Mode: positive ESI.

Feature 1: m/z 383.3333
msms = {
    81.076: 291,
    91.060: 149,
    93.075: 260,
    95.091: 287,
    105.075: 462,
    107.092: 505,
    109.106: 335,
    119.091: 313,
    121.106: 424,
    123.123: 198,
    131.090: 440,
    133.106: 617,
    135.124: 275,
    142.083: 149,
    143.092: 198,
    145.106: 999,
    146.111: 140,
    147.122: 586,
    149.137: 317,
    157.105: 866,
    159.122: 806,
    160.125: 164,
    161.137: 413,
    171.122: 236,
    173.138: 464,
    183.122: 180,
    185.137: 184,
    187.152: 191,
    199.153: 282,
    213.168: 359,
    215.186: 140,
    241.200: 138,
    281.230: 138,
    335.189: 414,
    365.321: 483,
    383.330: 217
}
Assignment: The ion is C27H43O+. Much of the strong signal is not assigned to this ion. Retention 6.6 min.

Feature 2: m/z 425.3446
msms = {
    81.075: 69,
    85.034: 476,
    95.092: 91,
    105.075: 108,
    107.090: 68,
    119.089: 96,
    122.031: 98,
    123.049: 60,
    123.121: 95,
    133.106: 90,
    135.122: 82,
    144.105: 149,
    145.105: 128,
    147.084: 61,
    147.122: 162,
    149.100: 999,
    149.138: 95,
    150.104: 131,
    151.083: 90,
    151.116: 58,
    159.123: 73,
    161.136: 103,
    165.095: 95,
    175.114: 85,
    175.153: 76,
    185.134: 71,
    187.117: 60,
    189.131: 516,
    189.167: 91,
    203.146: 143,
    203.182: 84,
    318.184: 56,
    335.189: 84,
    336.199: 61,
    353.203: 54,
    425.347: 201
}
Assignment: Tentative composition C29H45O2+. Much of the strong signal is not assigned to this ion. Retention 6.7 min.

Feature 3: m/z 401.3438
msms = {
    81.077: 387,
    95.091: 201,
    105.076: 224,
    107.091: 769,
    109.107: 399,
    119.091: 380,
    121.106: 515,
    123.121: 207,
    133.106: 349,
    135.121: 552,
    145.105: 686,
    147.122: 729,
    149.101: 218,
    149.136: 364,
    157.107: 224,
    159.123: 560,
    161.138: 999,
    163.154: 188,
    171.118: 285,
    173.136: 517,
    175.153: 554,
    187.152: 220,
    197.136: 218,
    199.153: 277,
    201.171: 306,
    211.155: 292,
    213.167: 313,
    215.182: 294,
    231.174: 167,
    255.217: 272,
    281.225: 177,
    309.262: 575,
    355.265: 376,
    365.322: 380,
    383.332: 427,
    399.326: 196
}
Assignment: The ion is C27H45O2+. Much of the strong signal is not assigned to this ion. Retention 6.7 min.

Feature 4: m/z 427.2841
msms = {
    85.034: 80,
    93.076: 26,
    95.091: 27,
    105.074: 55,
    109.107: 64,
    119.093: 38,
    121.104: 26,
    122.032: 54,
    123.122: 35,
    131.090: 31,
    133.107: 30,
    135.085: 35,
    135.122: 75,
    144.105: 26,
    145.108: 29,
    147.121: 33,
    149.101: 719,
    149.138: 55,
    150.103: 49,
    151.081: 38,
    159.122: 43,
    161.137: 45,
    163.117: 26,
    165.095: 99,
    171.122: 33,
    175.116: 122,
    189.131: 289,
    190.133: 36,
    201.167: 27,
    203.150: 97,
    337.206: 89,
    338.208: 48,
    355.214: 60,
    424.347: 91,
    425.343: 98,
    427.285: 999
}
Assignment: Tentative composition C25H40NaO4+. Another ion of the same compound would help confirm this. Much of the strong signal is not assigned to this ion. Retention 6.7 min.

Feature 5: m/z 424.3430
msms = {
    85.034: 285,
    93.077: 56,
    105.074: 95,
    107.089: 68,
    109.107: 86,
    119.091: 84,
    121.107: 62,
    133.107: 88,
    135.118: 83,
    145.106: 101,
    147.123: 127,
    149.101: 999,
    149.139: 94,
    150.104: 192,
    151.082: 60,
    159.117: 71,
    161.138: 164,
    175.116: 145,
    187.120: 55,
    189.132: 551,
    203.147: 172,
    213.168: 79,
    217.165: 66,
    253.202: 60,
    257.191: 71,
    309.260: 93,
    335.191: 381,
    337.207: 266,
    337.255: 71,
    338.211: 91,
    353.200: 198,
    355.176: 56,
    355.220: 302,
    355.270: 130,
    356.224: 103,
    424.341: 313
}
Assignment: Tentative composition C25H46NO4+. A better scan would help confirm this. Much of the strong signal is not assigned to this ion. Retention 6.7 min.

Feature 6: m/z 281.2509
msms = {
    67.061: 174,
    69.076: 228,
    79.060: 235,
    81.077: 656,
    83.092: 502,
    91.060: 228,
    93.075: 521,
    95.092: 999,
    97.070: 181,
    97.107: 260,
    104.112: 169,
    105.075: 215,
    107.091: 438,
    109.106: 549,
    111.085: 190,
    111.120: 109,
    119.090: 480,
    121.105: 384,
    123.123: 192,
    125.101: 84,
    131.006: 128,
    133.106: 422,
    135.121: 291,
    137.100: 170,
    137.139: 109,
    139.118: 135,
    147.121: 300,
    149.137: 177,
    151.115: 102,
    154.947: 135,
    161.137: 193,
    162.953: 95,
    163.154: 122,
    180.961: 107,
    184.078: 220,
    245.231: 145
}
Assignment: The ion is C18H33O2+. Much of the strong signal is not assigned to this ion. Retention 6.7 min.

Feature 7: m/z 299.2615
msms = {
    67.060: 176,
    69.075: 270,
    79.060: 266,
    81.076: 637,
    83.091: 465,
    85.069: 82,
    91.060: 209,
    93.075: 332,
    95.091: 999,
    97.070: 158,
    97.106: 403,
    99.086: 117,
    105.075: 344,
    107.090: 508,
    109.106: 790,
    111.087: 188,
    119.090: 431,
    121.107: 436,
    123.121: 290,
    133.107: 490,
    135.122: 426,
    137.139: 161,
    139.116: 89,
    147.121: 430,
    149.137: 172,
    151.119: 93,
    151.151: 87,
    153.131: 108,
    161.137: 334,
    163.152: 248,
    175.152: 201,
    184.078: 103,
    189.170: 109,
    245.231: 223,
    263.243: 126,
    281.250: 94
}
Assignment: Tentative composition C18H35O3+. A better scan would help confirm this. Much of the strong signal is not assigned to this ion. Retention 6.7 min.

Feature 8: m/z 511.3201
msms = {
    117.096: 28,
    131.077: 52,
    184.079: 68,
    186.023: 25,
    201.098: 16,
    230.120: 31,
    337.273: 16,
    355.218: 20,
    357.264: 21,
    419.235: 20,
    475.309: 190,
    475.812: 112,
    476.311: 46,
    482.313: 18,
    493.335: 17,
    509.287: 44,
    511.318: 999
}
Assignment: Tentative composition C26H49NaO6P+. Another ion of the same compound would help confirm this. Retention 6.8 min.

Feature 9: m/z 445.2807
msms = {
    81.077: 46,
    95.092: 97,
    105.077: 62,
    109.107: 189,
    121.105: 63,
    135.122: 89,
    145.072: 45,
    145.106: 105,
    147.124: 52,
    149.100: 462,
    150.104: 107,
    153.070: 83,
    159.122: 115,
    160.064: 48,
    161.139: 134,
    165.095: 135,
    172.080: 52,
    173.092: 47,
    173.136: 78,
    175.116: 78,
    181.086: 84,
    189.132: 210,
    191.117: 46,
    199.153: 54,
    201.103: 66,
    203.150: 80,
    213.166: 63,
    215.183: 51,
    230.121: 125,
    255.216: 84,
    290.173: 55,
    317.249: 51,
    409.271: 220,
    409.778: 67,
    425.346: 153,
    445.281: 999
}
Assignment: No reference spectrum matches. Formula: undetermined. Low-mass fragments fit 161.139 C6H17N4O+, 147.124 C5H15N4O+. Retention 6.8 min.

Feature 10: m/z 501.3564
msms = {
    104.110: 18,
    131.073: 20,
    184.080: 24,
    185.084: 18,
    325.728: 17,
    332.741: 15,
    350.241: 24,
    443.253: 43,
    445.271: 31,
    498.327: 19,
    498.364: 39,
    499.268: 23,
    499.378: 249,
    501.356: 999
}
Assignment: Tentative composition C29H50NaO5+. Another ion of the same compound would help confirm this. Retention 6.8 min.

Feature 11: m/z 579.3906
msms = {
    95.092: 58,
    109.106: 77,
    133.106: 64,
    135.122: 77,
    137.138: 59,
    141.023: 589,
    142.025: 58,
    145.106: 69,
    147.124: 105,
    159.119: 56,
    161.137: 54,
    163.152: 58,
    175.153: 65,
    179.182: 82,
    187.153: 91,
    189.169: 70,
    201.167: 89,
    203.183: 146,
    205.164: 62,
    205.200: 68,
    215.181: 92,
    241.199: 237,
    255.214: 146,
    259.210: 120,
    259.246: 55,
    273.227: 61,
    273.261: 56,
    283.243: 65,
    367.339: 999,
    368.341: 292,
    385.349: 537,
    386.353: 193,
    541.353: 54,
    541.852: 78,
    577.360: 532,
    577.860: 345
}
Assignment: The ion is C33H55O8+. Retention 6.8 min.

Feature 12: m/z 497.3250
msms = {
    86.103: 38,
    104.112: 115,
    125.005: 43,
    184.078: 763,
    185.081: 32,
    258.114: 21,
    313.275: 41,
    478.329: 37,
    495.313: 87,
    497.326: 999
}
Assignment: Tentative composition C29H46NaO5+. A better scan would help confirm this. Retention 6.9 min.

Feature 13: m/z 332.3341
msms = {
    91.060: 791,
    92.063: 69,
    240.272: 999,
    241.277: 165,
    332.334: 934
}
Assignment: Tentative composition C23H42N+. A better scan would help confirm this. Much of the strong signal is not assigned to this ion. Retention 7.0 min.

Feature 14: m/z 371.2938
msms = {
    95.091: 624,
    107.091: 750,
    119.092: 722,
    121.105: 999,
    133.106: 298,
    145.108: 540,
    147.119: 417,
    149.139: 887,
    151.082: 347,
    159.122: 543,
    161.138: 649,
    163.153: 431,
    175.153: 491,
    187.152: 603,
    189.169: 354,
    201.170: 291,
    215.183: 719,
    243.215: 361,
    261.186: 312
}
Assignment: Tentative composition C25H39O2+. A better scan would help confirm this. Retention 7.0 min.

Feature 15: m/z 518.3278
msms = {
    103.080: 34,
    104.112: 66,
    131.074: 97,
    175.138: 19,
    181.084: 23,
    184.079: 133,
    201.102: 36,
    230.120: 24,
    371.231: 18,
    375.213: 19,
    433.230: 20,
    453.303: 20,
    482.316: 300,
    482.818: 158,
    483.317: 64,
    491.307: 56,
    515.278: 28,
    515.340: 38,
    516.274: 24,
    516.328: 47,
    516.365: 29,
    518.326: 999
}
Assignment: Tentative composition C26H49NO7P+. A better scan would help confirm this. Retention 7.0 min.

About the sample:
Organism: Mus musculus
Instrument: impact
Run details: latitude and longitude as deposited: 32.84 N, 117.26 W; time: day 49 post-infection; material: feces; method: LC-MS C18 positive ESI, maXis Impact; treatment: uninfected control; health: healthy; infection phase: post; extract: 50% methanol
Keywords: Chagas, fecal, Trypanosoma cruzi
